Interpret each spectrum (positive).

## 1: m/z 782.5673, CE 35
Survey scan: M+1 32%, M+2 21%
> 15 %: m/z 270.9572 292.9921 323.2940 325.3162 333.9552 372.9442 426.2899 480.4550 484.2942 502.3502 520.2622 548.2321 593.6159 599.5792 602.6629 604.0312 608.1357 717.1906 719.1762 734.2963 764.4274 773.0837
Ion formula probably C44H81NO8P+. This scan alone may not settle the call. Some main peaks are unassigned, so the spectrum may be mixed. tR 4568 s.

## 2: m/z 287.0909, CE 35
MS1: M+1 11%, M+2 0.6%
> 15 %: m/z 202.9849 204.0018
Ion formula probably C16H15O5+. This scan alone may not settle the call. Some main peaks are unassigned, so the spectrum may be mixed. tR 4546 s.

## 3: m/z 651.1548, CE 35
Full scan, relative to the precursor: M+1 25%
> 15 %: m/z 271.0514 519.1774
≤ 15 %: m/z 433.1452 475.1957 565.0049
Formula candidates: C21H37N2O17P2+ (score 0.25, explains 84%). tR 4562 s.

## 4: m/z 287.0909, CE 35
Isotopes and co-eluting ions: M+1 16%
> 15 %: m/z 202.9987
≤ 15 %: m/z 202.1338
Ion formula probably C16H15O5+. This scan alone may not settle the call. tR 4588 s.

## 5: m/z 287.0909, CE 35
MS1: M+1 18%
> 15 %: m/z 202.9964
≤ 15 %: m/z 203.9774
Ion formula probably C16H15O5+. This scan alone may not settle the call. tR 4595 s.

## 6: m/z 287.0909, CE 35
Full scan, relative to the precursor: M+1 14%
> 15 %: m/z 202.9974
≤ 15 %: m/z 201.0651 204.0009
Ion formula probably C16H15O5+. This scan alone may not settle the call. tR 4592 s.

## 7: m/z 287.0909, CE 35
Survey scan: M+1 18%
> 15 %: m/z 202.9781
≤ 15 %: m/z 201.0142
Ion formula probably C16H15O5+. This scan alone may not settle the call. Some main peaks are unassigned, so the spectrum may be mixed. tR 4586 s.

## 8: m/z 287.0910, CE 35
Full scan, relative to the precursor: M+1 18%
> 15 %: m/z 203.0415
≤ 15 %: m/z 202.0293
Ion formula probably C16H15O5+. This scan alone may not settle the call. Some main peaks are unassigned, so the spectrum may be mixed. tR 4642 s.

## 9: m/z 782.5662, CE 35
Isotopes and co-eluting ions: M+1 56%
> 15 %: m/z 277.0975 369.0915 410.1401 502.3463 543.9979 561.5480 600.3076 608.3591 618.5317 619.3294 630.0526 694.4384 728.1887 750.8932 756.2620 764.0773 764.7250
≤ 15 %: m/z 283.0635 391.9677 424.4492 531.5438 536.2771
Ion formula probably C44H81NO8P+. This scan alone may not settle the call. tR 4566 s.

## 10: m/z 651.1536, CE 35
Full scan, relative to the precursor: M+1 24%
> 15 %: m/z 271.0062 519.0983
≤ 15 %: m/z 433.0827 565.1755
Formula candidates: C23H32N4O16P+ (score 0.13, explains 95%). tR 4563 s.

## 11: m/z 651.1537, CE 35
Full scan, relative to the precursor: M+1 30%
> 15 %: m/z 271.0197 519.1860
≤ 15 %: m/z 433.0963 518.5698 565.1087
Formula candidates: C40H25F2N2O3S+ (score 0.21, explains 80%). tR 4586 s.

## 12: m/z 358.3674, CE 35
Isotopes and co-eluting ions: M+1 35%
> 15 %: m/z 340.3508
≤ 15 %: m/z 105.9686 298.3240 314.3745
Ion formula probably C22H48NO2+. This scan alone may not settle the call. Some main peaks are unassigned, so the spectrum may be mixed. tR 4615 s.

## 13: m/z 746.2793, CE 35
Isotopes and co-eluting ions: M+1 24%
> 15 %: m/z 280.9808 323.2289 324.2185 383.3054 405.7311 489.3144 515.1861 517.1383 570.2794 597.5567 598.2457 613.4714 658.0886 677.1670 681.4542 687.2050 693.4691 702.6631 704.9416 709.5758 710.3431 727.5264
Neutral losses: C3H9N to 687.2050. tR 4564 s.

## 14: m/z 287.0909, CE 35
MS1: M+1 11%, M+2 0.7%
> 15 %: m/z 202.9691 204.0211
Ion formula probably C16H15O5+. This scan alone may not settle the call. Some main peaks are unassigned, so the spectrum may be mixed. tR 4544 s.

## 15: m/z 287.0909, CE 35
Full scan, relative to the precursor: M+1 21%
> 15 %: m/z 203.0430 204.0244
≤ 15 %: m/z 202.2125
Ion formula probably C16H15O5+. This scan alone may not settle the call. Some main peaks are unassigned, so the spectrum may be mixed. tR 4596 s.

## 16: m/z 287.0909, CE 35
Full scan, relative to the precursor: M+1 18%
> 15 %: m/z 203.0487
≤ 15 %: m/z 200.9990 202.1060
Ion formula probably C16H15O5+. This scan alone may not settle the call. tR 4590 s.

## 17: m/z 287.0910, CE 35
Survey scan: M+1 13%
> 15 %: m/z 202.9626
Ion formula probably C16H15O5+. This scan alone may not settle the call. Some main peaks are unassigned, so the spectrum may be mixed. tR 4640 s.

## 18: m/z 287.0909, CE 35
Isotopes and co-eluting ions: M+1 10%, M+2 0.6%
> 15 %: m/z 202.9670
Ion formula probably C16H15O5+. This scan alone may not settle the call. Some main peaks are unassigned, so the spectrum may be mixed. tR 4539 s.

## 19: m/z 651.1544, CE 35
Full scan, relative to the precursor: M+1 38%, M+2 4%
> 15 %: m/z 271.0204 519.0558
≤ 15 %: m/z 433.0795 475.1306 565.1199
Formula candidates: C27H32NaO17+ (score 0.12, explains 87%). tR 4614 s.

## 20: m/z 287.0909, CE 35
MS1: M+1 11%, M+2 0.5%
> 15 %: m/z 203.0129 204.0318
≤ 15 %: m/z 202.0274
Ion formula probably C16H15O5+. This scan alone may not settle the call. tR 4542 s.
Ranked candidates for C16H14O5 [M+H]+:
  Oxypeucedanin, CC1(C)OC1COc1c2ccoc2cc2oc(=O)ccc12, p=0.21
  Pabulenol, C=C(C)C(O)COc1c2ccoc2cc2oc(=O)ccc12, p=0.03
  not listed, p=0.76

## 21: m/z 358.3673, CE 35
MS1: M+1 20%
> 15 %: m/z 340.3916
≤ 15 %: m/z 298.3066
Ion formula probably C22H48NO2+. This scan alone may not settle the call. Some main peaks are unassigned, so the spectrum may be mixed. tR 4619 s.

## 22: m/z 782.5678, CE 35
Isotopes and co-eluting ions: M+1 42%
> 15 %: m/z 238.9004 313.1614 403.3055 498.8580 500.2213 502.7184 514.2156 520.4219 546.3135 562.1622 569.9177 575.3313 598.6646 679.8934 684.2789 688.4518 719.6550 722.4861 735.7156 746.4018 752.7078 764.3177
Ion formula probably C44H81NO8P+. Some main peaks are unassigned, so the spectrum may be mixed. tR 4627 s.

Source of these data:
Listed for the study as a whole: Petroselinum crispum, blank sample
Acquired on: LTQ-FT (Thermo Fisher Scientific)
This injection: treatment: greenhouse grown, 15N labeled; organism: Petroselinum crispum; tissue: shoot
Dataset: LC-MS analysis of parsley
Accession: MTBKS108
